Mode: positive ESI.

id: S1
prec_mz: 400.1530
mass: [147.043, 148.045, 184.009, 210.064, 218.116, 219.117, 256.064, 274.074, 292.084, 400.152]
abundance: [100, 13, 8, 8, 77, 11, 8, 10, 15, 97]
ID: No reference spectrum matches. Ranked ion formulas (unconfirmed): C17H26N3O6S+ (score 0.18, explains 92%). RT = 207 s

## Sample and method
Source: Capsicum annuum
Acquired on: maXis
Preparation in this study: Tissue extracted in 2:2:1 ethyl acetate:methanol:water with bead beating, dried, resuspended in 9:1 methanol:water; C18 Kinetex UHPLC, water/acetonitrile formic acid gradient, Bruker maXis QTOF ESI positive DDA.
Run details: material: flower; method: maXis QTOF, C18, positive mode
Title: 3D Nightshade MaXis
Tags: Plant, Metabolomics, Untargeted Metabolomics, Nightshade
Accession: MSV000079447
